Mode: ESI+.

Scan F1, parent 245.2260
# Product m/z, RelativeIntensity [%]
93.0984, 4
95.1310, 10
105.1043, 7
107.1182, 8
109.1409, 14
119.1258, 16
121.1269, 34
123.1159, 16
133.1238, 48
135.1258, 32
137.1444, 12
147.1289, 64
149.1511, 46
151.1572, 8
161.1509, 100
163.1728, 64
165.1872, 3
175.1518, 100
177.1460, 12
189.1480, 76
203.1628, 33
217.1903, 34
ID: The ion is C18H29+. Possibly formed in the source. Much of the strong signal is not assigned to this ion. Elutes at 8.2 min.

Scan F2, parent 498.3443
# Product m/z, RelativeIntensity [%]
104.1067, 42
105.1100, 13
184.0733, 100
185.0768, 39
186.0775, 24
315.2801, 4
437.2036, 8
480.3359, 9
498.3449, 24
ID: Ion formula probably C24H51NO7P+. What was isolated is the M+2 isotope of that ion. (p = 0.55). Elutes at 7.6 min.

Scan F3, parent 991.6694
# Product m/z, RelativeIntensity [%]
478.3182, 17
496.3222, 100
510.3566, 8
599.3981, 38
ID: The ion is C48H101N2O14P2+. A better scan would help confirm this. (p = 0.97). Elutes at 7.6 min.
Peak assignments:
  m/z 496.3222 C34H42NO2+

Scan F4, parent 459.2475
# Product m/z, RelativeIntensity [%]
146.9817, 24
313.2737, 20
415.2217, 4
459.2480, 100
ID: [M+Na]+ of C21H41O7P; a weak lead is C=COP(=O)(O)OCC(O)COC(=O)CCCCCCCCCCCCCCC or something close to it. Class: Glycerophospholipids. (p = 0.51). Elutes at 7.5 min.
Candidates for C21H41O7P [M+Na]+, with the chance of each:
  0.25 C=COP(=O)(O)OCC(O)COC(=O)CCCCCCCCCCCCCCC
  0.10 CCCCCCCCCCCCCCCC(=O)OCC(O)COP1(=O)OCCO1 (in silico)
  0.65 other
Peak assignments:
  m/z 146.9817 C2H5NaO4P+
  m/z 313.2737 C19H37O3+
  m/z 415.2217 C19H37NaO6P+
  m/z 459.2480 C21H41NaO7P+ precursor

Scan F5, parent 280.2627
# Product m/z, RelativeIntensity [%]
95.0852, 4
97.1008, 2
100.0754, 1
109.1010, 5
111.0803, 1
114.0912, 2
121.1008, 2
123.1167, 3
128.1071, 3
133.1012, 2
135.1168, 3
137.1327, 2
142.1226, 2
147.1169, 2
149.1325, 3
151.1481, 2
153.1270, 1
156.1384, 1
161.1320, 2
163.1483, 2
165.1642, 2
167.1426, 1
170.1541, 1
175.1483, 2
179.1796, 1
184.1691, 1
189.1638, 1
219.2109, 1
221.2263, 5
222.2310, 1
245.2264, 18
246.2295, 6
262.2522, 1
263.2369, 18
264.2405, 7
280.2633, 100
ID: Tentatively the lipid FA 18:2 amide (C18H33NO, [M+H]+). (p = 0.65). Elutes at 8.1 min.
Peak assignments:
  m/z 95.0852 C7H11+
  m/z 97.1008 C7H13+
  m/z 100.0754 C5H10NO+
  m/z 109.1010 C8H13+
  m/z 111.0803 C7H11O+
  m/z 114.0912 C6H12NO+
  m/z 121.1008 C9H13+
  m/z 123.1167 C9H15+
  m/z 128.1071 C7H14NO+
  m/z 133.1012 C10H13+
  m/z 135.1168 C10H15+
  m/z 137.1327 C10H17+
  m/z 142.1226 C8H16NO+
  m/z 147.1169 C11H15+
  m/z 149.1325 C11H17+
  m/z 151.1481 C11H19+
  m/z 153.1270 C10H17O+
  m/z 156.1384 C9H18NO+
  m/z 163.1483 C12H19+
  m/z 165.1642 C12H21+
  m/z 167.1426 C11H19O+
  m/z 170.1541 C10H20NO+
  m/z 179.1796 C13H23+
  m/z 184.1691 C11H22NO+
  m/z 219.2109 C16H27+
  m/z 221.2263 C16H29+
  m/z 245.2264 C18H29+
  m/z 262.2522 C18H32N+
  m/z 263.2369 C18H31O+
  m/z 280.2633 C18H34NO+ precursor

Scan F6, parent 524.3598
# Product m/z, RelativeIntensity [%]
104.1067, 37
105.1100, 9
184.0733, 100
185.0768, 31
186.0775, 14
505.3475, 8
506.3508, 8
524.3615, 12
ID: Ion formula probably C26H53NO7P+. Class: Glycerophospholipids. What was isolated is the M+2 isotope of that ion. (p = 0.87). Elutes at 7.6 min.

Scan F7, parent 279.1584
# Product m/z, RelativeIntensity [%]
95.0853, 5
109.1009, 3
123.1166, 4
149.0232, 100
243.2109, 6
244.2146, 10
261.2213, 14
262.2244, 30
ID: Ion C16H23O4+, likely [M+H]+ of C16H22O4; structure open. Class: Benzene and substituted derivatives. (p = 0.93). Elutes at 7.5 min.
Candidates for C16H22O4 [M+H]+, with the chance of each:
  0.30 Dibutyl phthalate, CCCCOC(=O)c1ccccc1C(=O)OCCCC
  0.07 Diisobutyl phthalate, CC(C)COC(=O)c1ccccc1C(=O)OCC(C)C
  0.05 MEHP, CCCCC(CC)COC(=O)c1ccccc1C(=O)O
  0.58 other
Peak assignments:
  m/z 95.0853 C7H11+
  m/z 149.0232 C8H5O3+

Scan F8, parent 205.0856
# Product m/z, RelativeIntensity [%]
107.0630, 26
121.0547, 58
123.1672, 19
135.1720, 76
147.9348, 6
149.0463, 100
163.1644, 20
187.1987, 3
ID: The ion is C12H13O3+. A better scan would help confirm this. Much of the strong signal is not assigned to this ion. Elutes at 8.2 min.

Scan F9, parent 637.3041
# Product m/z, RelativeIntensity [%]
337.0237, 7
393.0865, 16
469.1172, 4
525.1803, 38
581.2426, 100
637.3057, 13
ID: Neutral losses: C4H8 to 581.2426. Candidate ion formulas, none certain: C27H50NaO15+ (100% of fragment height). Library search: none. Elutes at 7.9 min.

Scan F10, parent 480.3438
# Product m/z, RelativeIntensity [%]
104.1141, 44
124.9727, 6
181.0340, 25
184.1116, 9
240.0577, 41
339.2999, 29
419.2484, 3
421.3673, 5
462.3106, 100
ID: Ion formula probably C24H51NO6P+. Elutes at 8.0 min.

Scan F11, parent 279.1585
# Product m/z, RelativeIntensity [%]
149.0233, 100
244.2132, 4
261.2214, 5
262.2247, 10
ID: Ion C16H23O4+, likely [M+H]+ of C16H22O4; structure open. Class: Benzene and substituted derivatives. (p = 0.98). Elutes at 7.6 min.
Candidates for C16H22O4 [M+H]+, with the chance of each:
  0.30 Dibutyl phthalate, CCCCOC(=O)c1ccccc1C(=O)OCCCC
  0.07 Diisobutyl phthalate, CC(C)COC(=O)c1ccccc1C(=O)OCC(C)C
  0.05 MEHP, CCCCC(CC)COC(=O)c1ccccc1C(=O)O
  0.58 other
Peak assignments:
  m/z 149.0233 C8H5O3+

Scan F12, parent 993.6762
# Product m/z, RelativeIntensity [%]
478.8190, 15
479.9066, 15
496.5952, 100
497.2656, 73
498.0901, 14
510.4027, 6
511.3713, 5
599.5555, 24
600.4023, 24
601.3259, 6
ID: The ion is C48H101N2O14P2+. What was isolated is the M+2 isotope of that ion. Elutes at 7.4 min.

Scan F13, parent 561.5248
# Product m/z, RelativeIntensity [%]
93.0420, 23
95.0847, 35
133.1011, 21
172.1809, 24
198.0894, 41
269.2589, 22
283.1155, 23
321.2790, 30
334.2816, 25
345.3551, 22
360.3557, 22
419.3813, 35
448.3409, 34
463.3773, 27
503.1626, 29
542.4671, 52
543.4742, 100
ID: Fragments with one fitting formula: 172.1809 C9H22N3+, 133.1011 C10H13+. Formula: undetermined. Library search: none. Elutes at 8.2 min.

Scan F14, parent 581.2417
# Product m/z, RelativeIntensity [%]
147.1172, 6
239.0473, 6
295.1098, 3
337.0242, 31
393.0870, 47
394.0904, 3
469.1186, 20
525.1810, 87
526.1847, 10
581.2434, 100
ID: Neutral losses: C4H8 to 525.1810. Fragments with one fitting formula: 147.1172 C11H15+. Formula: undetermined. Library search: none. Elutes at 8.0 min.

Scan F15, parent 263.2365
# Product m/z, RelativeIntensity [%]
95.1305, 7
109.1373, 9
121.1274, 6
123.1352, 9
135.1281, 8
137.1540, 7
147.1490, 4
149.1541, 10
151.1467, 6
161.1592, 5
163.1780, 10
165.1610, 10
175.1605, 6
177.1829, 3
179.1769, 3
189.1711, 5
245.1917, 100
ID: The ion is C18H31O+. A better scan would help confirm this. Much of the strong signal is not assigned to this ion. Elutes at 8.2 min.

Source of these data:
Species: Homo sapiens
Study design: Plasma lipidomics of two patient cohorts sampled before and one hour after an intervention: exercise treadmill testing or a planned myocardial infarction. Each patient serves as their own control.
This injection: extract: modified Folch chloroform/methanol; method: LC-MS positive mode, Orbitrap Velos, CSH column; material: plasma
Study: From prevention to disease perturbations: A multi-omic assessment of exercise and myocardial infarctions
